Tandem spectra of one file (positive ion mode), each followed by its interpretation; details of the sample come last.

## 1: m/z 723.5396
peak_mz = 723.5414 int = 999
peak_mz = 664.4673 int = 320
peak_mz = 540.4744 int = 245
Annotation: Mass differences fit C3H9N to 664.4673. A weak lead: SM 34:2;O2, C39H77N2O6P, [M+Na]+. Eluted at 5.4 min.

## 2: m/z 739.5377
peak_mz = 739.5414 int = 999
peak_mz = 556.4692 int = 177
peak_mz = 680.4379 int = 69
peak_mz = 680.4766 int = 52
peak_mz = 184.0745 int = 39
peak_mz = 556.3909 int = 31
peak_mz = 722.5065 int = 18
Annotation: A weak lead: SM 34:2;O3, C39H77N2O7P, [M+Na]+. This scan alone may not settle the call. Eluted at 5.1 min.

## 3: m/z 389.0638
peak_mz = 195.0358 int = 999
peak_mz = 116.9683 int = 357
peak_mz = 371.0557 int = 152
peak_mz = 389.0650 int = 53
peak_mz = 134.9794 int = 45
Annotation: The ion at 195.0358 would be the monomer if this is a proton-bound dimer. Mass differences fit H2O to 371.0557. No formula scored well. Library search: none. Eluted at 5.1 min.

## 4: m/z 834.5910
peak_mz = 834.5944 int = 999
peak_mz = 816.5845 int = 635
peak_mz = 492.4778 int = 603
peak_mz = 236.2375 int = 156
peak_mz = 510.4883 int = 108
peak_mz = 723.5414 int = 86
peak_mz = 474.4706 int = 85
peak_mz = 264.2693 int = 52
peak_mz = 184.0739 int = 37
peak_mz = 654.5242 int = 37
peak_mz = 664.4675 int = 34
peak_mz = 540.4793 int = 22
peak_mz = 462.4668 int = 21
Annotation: Mass differences fit H2O to 816.5845, C12H20O10 to 510.4883. A weak lead: Hex2Cer 32:1;O2, C44H83NO13, [M+H]+. Eluted at 5.2 min.

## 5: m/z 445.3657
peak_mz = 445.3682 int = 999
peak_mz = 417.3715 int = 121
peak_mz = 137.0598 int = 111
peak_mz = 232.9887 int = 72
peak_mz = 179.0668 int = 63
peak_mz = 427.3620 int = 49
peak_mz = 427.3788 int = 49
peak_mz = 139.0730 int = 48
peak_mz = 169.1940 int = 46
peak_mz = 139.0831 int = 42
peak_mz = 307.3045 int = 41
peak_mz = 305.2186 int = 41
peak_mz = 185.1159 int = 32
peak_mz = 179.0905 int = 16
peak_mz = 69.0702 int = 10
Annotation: Mass differences fit CO to 417.3715. Ion formula probably C29H49O3+. Eluted at 5.6 min.

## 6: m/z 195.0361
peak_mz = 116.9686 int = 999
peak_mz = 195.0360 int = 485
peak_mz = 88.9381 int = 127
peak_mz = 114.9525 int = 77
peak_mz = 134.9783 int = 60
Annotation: Reads as inorganic or metal-containing ion. Eluted at 5.0 min.

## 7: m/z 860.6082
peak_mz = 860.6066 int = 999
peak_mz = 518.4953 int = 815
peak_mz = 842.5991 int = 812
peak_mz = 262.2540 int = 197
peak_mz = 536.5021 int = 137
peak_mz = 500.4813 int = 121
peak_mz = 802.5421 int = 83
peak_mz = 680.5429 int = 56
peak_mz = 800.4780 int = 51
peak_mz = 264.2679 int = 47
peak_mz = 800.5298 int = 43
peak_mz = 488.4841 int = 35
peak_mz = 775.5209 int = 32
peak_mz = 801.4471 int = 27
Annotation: Mass differences fit H2O to 842.5991, C12H20O10 to 536.5021. A weak lead: Hex2Cer 34:2;O2, C46H85NO13, [M+H]+. Eluted at 5.4 min.

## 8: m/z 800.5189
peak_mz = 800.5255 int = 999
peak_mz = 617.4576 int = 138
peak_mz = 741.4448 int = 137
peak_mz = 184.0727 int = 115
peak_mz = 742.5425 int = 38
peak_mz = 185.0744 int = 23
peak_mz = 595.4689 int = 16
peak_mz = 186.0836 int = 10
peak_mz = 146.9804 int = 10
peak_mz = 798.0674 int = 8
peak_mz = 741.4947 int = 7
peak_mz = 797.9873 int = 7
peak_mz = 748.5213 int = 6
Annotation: A weak lead: PC 36:6, C44H76NO8P, [M+Na]+. Eluted at 5.4 min.

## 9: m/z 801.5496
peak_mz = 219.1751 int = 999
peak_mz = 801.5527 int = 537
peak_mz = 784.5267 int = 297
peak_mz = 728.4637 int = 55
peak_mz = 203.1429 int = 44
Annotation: Mass differences fit NH3 to 784.5267. [M+NH4]+ of C48H69N3O6; best candidate, uncertain: Irganox 3114, CC(C)(C)c1cc(Cn2c(=O)n(Cc3cc(C(C)(C)C)c(O)c(C(C)(C)C)c3)c(=O)n(Cc3cc(C(C)(C)C)c(O)c(C(C)(C)C)c3)c2=O)cc(C(C)(C)C)c1O. Eluted at 5.6 min.
Candidates for C48H69N3O6 [M+NH4]+, with the chance of each: 0.66 Irganox 3114, CC(C)(C)c1cc(Cn2c(=O)n(Cc3cc(C(C)(C)C)c(O)c(C(C)(C)C)c3)c(=O)n(Cc3cc(C(C)(C)C)c(O)c(C(C)(C)C)c3)c2=O)cc(C(C)(C)C)c1O | 0.34 not listed

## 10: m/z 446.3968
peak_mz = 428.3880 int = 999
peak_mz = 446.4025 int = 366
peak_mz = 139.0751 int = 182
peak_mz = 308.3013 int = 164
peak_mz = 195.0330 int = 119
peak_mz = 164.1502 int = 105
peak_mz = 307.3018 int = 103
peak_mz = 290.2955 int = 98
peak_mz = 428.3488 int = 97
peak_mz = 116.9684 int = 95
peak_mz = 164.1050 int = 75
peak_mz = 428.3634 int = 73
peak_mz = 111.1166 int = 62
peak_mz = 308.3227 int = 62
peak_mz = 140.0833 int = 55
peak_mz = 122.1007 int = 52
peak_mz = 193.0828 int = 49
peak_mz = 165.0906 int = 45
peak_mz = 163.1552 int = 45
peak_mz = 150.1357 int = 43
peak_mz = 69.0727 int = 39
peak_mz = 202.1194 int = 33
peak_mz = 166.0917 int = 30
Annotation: Mass differences fit H2O to 428.3880. Ion formula probably C29H52NO2+. This scan alone may not settle the call. Eluted at 5.1 min.

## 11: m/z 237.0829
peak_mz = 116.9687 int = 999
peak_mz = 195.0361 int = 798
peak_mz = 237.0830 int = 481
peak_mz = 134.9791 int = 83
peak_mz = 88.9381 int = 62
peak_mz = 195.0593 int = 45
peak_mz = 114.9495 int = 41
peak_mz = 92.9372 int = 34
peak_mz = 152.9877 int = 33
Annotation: Likely calcium adduct ion: CaC8H21O3S+. Eluted at 5.1 min.

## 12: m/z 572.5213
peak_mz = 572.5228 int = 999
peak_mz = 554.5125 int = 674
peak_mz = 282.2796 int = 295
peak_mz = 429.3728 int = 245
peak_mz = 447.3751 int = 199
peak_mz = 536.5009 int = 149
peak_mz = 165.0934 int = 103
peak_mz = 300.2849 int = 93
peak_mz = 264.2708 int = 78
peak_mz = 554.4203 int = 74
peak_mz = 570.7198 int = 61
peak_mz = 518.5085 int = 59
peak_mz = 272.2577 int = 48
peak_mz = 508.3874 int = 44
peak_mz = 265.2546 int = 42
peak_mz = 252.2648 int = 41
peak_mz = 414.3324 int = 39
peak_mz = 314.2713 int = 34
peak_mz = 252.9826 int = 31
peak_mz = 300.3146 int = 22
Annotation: Mass differences fit H2O to 554.5125, 2 H2O to 536.5009. Tentative formulas, best first: C34H70NO5+ 0.75. If right, neutral C34H69NO5, [M+H]+. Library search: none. Eluted at 5.7 min.

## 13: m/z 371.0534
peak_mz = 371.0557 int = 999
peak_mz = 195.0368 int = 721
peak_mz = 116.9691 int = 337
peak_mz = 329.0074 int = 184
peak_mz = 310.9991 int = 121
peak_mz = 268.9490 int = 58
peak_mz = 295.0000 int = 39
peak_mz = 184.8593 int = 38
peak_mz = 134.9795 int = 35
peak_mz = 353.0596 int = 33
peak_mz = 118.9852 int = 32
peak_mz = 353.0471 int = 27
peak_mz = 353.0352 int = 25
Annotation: Reads as metal adduct ion. Eluted at 5.0 min.

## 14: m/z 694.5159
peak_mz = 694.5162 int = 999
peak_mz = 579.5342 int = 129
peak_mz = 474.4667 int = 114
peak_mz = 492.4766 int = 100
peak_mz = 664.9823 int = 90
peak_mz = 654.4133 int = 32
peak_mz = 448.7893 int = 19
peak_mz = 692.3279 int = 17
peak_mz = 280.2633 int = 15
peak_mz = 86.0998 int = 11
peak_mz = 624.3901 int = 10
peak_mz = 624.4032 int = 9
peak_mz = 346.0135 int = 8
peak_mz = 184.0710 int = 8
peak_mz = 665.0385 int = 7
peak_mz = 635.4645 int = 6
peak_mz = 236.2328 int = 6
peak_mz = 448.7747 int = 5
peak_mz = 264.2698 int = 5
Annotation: Tentative formulas, best first: C40H73NO6P+ 0.40. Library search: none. Eluted at 5.1 min.

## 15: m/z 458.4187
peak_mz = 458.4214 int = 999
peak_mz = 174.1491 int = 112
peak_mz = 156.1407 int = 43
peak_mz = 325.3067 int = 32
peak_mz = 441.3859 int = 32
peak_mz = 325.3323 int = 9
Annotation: Ion formula probably C27H56NO4+. Eluted at 5.0 min.

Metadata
Organism or sample type: Homo sapiens
Method: QTOF positive mode
Material: plasma
Title: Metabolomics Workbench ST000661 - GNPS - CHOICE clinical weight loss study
